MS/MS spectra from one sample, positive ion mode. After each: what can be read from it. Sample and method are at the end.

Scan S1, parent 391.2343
<111.0821, 14.4> = C7H11O+ | <125.0968, 16.8> = C8H13O+ | <143.1050, 16.0> = C8H15O2+ | <171.1062, 18.5> | <175.0960, 21.8> = C8H15O4+ | <189.1127, 14.1> = C9H17O4+ | <203.1271, 43.7> = C10H19O4+ (C9H16O4 lost) | <213.1095, 26.0> | <217.1443, 41.7> = C11H21O4+ (C8H14O4 lost) | <227.1320, 23.8>
<231.1231, 57.2> = C11H19O5+ (C8H16O3 lost) | <232.1280, 12.2> | <245.1407, 44.8> = C12H21O5+ (C7H14O3 lost) | <246.1449, 14.4> | <355.2144, 45.3> = C19H31O6+ (2 H2O lost) | <373.2224, 100.0> = C19H33O7+ (H2O lost) | <374.2208, 20.7> | <389.1953, 29.3>
Assignment: Best ion formula, uncertain: C19H35O8+. RT 3.9 min.

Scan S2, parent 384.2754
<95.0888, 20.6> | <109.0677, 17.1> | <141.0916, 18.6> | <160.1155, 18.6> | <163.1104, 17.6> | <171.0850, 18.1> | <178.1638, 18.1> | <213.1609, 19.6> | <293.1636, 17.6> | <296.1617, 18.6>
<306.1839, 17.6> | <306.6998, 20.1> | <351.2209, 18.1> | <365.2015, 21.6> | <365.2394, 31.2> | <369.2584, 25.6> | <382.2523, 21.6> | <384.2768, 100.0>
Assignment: Best ion formula, uncertain: C21H38NO5+. This scan alone may not settle the call. Much of the strong signal is not assigned to this ion. RT 4.0 min.

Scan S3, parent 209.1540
<95.0841, 41.6> = C7H11+ (C6H10O2 lost) | <99.0432, 41.6> = C5H7O2+ (C8H14 lost) | <105.0330, 87.5> = C7H5O+ (C6H16O lost) | <105.0680, 43.1> | <121.0998, 36.1> = C9H13+ (C4H8O2 lost) | <127.0734, 38.9> | <127.1116, 36.1> = C8H15O+ (C5H6O lost) | <131.0917, 37.5> | <133.0910, 41.6> | <140.1138, 37.5>
<147.1178, 36.1> = C11H15+ (C2H6O2 lost) | <149.0580, 75.0> | <150.1325, 33.3> | <153.0949, 68.0> | <155.1051, 87.5> = C9H15O2+ (C4H6 lost) | <177.0594, 40.3> | <191.1418, 73.6> = C13H19O+ (H2O lost) | <209.1530, 100.0> = C13H21O2+ (precursor)
Assignment: Best ion formula, uncertain: C13H21O2+. RT 3.6 min.

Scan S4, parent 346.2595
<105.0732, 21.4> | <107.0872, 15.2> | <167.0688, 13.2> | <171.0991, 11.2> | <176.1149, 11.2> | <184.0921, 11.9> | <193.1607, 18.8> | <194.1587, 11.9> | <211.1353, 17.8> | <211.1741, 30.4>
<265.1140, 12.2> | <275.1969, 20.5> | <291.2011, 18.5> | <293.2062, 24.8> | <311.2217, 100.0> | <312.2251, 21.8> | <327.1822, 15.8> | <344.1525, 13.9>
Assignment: Best ion formula, uncertain: C18H36NO5+. Much of the strong signal is not assigned to this ion. RT 3.8 min.

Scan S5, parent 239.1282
<99.0443, 3.7> | <105.0345, 36.1> = C7H5O+ (C6H14O3 lost) | <106.0370, 7.5> | <111.0736, 4.0> | <117.0913, 6.1> = C6H13O2+ (C7H6O2 lost) | <123.0430, 3.9> | <147.1207, 3.9> | <153.0883, 3.5> | <163.0758, 100.0> = C10H11O2+ (C3H8O2 lost) | <164.0775, 18.3>
<165.0826, 3.5> | <192.1082, 3.2> | <193.1240, 4.4> = C12H17O2+ (CH2O2 lost) | <197.1228, 3.8> | <201.0792, 4.3> | <218.1062, 3.9> | <223.1436, 3.6> | <239.1256, 9.7> = C13H19O4+ (precursor)
Assignment: C13H19O4+; most likely C13H18O4 as [M+H]+. No structure assigned. Class: Benzene and substituted derivatives. This scan alone may not settle the call. RT 4.0 min.
Chance of each structure for C13H18O4 [M+H]+: 1-(2-hydroxypropoxy)propan-2-yl benzoate, CC(O)COCC(C)OC(=O)c1ccccc1 (17%) | 1-(1-hydroxypropan-2-yloxy)propan-2-yl benzoate, CC(CO)OCC(C)OC(=O)c1ccccc1 (8%) | 2-(2-hydroxypropoxy)propyl benzoate, CC(O)COC(C)COC(=O)c1ccccc1 (8%) | 3-(3-hydroxypropoxy)propyl benzoate, O=C(OCCCOCCCO)c1ccccc1 (5%) | 2-(1-hydroxypropan-2-yloxy)propyl benzoate, CC(CO)OC(C)COC(=O)c1ccccc1 (4%) | none of these (58%)

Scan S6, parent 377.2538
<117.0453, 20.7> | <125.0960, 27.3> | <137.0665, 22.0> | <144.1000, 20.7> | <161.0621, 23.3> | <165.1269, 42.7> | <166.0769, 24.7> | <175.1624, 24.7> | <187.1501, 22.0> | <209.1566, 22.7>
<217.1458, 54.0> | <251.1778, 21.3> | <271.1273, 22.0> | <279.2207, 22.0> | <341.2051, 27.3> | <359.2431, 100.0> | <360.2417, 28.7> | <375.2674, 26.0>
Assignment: The ion is C19H37O7+. This scan alone may not settle the call. Much of the strong signal is not assigned to this ion. RT 4.0 min.

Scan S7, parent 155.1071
<81.0599, 14.6> | <85.0231, 18.4> | <95.0855, 59.5> = C7H11+ (C2H4O2 lost) | <99.0475, 23.4> | <101.0614, 13.9> = C5H9O2+ (C4H6 lost) | <109.1012, 55.7> = C8H13+ (CH2O2 lost) | <110.1081, 23.4> | <113.0607, 20.3> = C6H9O2+ (C3H6 lost) | <119.0836, 12.7> | <119.1619, 7.6>
<127.0895, 19.6> | <127.1277, 19.6> | <137.0970, 30.4> = C9H13O+ (H2O lost) | <155.1061, 100.0> = C9H15O2+ (precursor)
Assignment: C9H15O2+; most likely C9H14O2 as [M+H]+. No structure assigned. RT 3.8 min.

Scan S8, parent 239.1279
<84.0525, 10.5> | <105.0327, 16.7> = C7H5O+ (C6H14O3 lost) | <106.0371, 11.2> | <117.0925, 9.8> = C6H13O2+ (C7H6O2 lost) | <125.0906, 12.2> | <141.0537, 13.2> = C7H9O3+ (C6H10O lost) | <147.0672, 12.9> | <155.1102, 13.9> | <161.1275, 8.7> | <163.0366, 11.8>
<163.0750, 100.0> = C10H11O2+ (C3H8O2 lost) | <163.1092, 10.1> | <164.0778, 10.5> | <177.0861, 12.9> | <195.1283, 9.8> | <197.0944, 10.8> | <222.1151, 10.5> | <239.1257, 15.3> = C13H19O4+ (precursor)
Assignment: Best ion formula, uncertain: C13H19O4+. RT 3.9 min.
Chance of each structure for C13H18O4 [M+H]+: 1-(2-hydroxypropoxy)propan-2-yl benzoate, CC(O)COCC(C)OC(=O)c1ccccc1 (38%) | 1-(1-hydroxypropan-2-yloxy)propan-2-yl benzoate, CC(CO)OCC(C)OC(=O)c1ccccc1 (3%) | none of these (59%)

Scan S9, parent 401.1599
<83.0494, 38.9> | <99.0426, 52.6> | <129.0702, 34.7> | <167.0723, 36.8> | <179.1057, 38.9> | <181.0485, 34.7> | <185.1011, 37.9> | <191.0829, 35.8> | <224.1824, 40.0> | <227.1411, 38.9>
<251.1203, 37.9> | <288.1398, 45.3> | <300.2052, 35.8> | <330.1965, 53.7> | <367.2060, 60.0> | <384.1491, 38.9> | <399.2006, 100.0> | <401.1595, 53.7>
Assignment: Best ion formula, uncertain: C22H25O7+. This scan alone may not settle the call. Much of the strong signal is not assigned to this ion. RT 3.7 min.

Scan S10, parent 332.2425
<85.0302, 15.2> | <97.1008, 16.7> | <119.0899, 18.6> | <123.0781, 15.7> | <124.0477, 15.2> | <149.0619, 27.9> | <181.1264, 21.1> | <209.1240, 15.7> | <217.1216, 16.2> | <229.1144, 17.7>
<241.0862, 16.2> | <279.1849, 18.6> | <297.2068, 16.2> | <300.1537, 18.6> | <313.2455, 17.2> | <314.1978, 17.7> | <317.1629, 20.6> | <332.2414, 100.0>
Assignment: Best ion formula, uncertain: C17H34NO5+. This scan alone may not settle the call. Much of the strong signal is not assigned to this ion. RT 3.7 min.

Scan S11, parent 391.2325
<97.0995, 14.6> = C7H13+ | <125.0997, 7.2> | <133.1048, 6.5> | <159.1190, 6.3> | <183.0694, 7.5> | <183.0963, 7.2> | <203.1252, 9.8> | <204.1346, 6.5> | <213.1133, 11.6> = C11H17O4+ (C8H18O4 lost) | <217.1458, 17.6> = C11H21O4+ (C8H14O4 lost)
<227.1290, 21.2> = C12H19O4+ (C7H16O4 lost) | <231.1263, 6.3> | <245.1373, 17.8> = C12H21O5+ (C7H14O3 lost) | <355.2152, 22.6> = C19H31O6+ (2 H2O lost) | <356.2112, 10.4> | <373.2227, 100.0> = C19H33O7+ (H2O lost) | <374.2265, 26.0> | <389.1955, 7.4>
Assignment: Best ion formula, uncertain: C19H35O8+. RT 3.9 min.

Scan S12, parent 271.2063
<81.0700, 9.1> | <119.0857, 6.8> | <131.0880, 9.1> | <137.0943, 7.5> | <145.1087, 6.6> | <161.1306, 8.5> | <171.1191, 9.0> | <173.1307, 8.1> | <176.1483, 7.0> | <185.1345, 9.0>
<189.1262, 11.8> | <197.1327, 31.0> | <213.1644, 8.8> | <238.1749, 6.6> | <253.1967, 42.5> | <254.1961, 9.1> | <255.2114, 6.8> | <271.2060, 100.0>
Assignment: The ion is C19H27O+. RT 4.0 min.

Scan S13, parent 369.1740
<133.1017, 16.0> = C10H13+ | <143.0882, 19.3> = C8H15S+ | <149.1299, 20.1> | <159.1137, 29.1> | <171.1187, 32.4> | <185.1379, 20.9> = C11H21S+ (C8H8O5 lost) | <197.1364, 36.1> = C12H21S+ (C7H8O5 lost) | <211.1528, 25.0> = C13H23S+ (C6H6O5 lost) | <213.1668, 59.4> = C13H25S+ (C6H4O5 lost) | <221.1164, 22.1> = C13H17O3+ (C6H12O2S lost)
<253.1958, 100.0> = C16H29S+ (C3O5 lost) | <254.1978, 17.2> | <271.2055, 66.4> = C19H27O+ (H2O4S lost) | <295.1054, 19.3> | <311.1371, 20.1> | <351.1624, 28.7> = C19H27O4S+ (H2O lost) | <351.2195, 20.9> | <353.2335, 25.8>
Assignment: C19H29O5S+; most likely C19H28O5S as [M+H]+. No structure assigned. Class: Steroids and steroid derivatives. RT 4.0 min.
Chance of each structure for C19H28O5S [M+H]+: dehydroepiandrosterone sulfate, CC12CCC3C(CC=C4CC(OS(=O)(=O)O)CCC43C)C1CCC2=O (24%) | CC1CC2C(CC=C3CC(OS(=O)(=O)O)CCC32C)C2CCC(=O)C12 (12%) | CC12CCC3C(CC=C4CC(OSOOO)CCC43C)C1CCC2=O (5%) | none of these (59%)

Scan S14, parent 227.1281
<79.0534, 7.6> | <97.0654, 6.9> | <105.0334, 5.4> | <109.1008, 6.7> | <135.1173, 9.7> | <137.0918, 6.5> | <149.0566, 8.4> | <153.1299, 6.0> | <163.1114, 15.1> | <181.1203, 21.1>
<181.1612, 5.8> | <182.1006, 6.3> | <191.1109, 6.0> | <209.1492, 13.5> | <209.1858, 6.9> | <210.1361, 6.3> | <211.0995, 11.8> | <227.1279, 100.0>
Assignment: Best ion formula, uncertain: C12H19O4+. RT 3.7 min.

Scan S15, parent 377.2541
<97.1003, 18.7> = C7H13+ | <107.0814, 11.0> | <109.1260, 8.6> | <121.1044, 8.2> | <124.0810, 8.6> | <125.0954, 28.3> = C8H13O+ | <168.1181, 9.8> | <173.1333, 14.7> = C13H17+ | <181.1694, 9.1> | <217.1439, 56.3> = C11H21O4+ (C8H16O3 lost)
<218.1471, 14.3> | <267.1945, 12.9> = C16H27O3+ (C3H10O4 lost) | <285.2056, 11.7> = C16H29O4+ (C3H8O3 lost) | <286.1681, 7.9> | <343.1896, 7.9> | <359.1692, 8.2> | <359.2422, 100.0> = C19H35O6+ (H2O lost) | <374.1286, 9.3>
Assignment: Best ion formula, uncertain: C19H37O7+. RT 4.0 min.

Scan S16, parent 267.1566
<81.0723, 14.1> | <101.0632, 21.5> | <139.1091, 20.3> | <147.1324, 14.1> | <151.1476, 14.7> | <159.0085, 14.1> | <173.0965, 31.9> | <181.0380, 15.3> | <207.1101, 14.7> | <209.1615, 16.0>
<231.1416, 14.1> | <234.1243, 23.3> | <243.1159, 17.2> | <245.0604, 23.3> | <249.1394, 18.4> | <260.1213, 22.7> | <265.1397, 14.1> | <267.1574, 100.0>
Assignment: Best ion formula, uncertain: C15H23O4+. This scan alone may not settle the call. Much of the strong signal is not assigned to this ion. RT 3.6 min.

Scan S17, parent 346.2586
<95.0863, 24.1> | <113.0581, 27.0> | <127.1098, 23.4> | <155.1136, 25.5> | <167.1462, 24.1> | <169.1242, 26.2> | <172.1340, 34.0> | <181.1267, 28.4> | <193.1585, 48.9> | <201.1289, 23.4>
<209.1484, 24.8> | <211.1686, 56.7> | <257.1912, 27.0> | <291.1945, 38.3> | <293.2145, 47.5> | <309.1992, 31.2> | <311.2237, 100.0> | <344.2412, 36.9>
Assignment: Best ion formula, uncertain: C18H36NO5+. This scan alone may not settle the call. RT 3.8 min.

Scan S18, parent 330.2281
<85.0211, 11.1> | <122.0279, 10.8> | <123.0822, 17.2> = C8H11O+ | <127.1253, 12.1> | <163.1079, 13.5> | <173.0669, 12.5> | <177.0252, 10.8> | <209.1166, 29.0> | <230.0591, 11.5> | <238.1517, 12.5>
<265.1075, 10.8> | <293.1751, 13.1> | <295.1906, 100.0> = C17H27O4+ (H2O + NH3 lost) | <296.1972, 25.2> | <297.2078, 11.5> | <299.0922, 16.8> | <313.2036, 22.9> = C17H29O5+ (NH3 lost) | <330.2273, 28.3> = C17H32NO5+ (precursor)
Assignment: Best ion formula, uncertain: C17H32NO5+. RT 3.8 min.

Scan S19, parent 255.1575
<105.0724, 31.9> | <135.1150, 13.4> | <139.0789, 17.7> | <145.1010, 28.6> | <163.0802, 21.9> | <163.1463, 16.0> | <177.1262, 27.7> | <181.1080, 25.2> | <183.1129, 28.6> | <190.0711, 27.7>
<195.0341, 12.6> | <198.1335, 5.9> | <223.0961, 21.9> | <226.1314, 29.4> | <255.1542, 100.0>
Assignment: The ion is C12H24NaO4+. This ion alone may not settle the call. RT 3.6 min.

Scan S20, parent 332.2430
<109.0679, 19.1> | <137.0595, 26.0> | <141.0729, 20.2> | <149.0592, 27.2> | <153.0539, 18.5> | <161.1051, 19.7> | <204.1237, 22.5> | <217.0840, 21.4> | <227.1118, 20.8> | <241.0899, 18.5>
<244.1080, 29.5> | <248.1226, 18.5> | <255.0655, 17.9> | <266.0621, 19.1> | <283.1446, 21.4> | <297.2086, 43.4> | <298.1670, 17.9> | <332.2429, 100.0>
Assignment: Best ion formula, uncertain: C17H34NO5+. This scan alone may not settle the call. Much of the strong signal is not assigned to this ion. RT 3.7 min.

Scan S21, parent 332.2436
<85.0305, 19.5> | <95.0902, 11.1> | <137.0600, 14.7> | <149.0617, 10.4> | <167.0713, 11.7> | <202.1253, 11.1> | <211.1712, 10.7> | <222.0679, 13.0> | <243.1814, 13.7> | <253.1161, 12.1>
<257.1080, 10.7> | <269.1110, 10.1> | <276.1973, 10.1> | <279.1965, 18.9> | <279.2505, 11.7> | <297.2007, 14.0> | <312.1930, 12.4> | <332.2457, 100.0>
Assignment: Best ion formula, uncertain: C17H34NO5+. This scan alone may not settle the call. RT 3.7 min.

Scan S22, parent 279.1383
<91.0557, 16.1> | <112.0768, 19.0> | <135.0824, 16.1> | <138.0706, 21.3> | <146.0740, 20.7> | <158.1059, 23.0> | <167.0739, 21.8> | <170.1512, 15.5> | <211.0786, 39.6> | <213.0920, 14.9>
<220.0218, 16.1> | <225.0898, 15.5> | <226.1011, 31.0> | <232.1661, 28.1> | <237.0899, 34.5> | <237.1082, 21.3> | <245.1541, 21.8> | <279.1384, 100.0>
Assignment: Mass differences fit C3H6 to 237.0899. RT 3.4 min.

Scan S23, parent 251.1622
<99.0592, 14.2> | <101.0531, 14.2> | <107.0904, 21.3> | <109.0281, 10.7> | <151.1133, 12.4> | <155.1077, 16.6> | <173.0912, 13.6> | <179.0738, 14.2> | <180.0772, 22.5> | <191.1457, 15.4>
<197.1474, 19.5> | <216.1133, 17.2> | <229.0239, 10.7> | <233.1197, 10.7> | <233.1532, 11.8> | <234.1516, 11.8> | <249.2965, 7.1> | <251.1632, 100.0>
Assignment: The ion is C15H23O3+. This scan alone may not settle the call. RT 3.9 min.

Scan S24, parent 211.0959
<99.0770, 18.5> | <105.0334, 39.1> = C7H5O+ (C4H10O3 lost) | <105.0681, 17.2> = C8H9+ (C3H6O4 lost) | <127.0758, 12.6> = C7H11O2+ (C4H4O2 lost) | <132.0580, 25.8> | <137.0755, 25.8> | <141.0868, 23.2> | <149.0607, 100.0> = C9H9O2+ (C2H6O2 lost) | <150.0576, 15.2> | <153.0929, 14.6> = C9H13O2+ (C2H2O2 lost)
<154.0913, 17.9> | <166.1279, 11.9> | <168.1154, 19.9> | <175.1066, 15.9> | <193.1249, 13.9> | <195.1351, 16.6> | <200.0916, 29.2> | <211.0923, 15.2>
Assignment: C11H15O4+; most likely C11H14O4 as [M+H]+. No structure assigned. This scan alone may not settle the call. RT 3.5 min.
Chance of each structure for C11H14O4 [M+H]+: 2-(2-Hydroxyethoxy)ethyl benzoate, O=C(OCCOCCO)c1ccccc1 (16%) | none of these (84%)

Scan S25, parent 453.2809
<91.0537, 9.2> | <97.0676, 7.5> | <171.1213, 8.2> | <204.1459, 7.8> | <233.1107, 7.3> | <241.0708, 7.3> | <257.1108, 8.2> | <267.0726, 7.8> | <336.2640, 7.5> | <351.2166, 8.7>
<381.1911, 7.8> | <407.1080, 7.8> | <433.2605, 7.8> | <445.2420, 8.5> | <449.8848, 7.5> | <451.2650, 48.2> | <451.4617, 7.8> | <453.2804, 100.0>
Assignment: Best ion formula, uncertain: C23H42NaO7+. This spectrum alone may not be enough to confirm it. RT 3.6 min.

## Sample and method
Sample origin: Homo sapiens
MS platform: maXis
Preparation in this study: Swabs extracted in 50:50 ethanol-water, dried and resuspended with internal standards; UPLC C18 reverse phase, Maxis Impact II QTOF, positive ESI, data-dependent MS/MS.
Sample metadata: method: reverse phase C18, positive ESI, Maxis Impact II; time: Week 11; clinical group: healthy; material: skin swab, armpit
Project: Lululemon clothes study
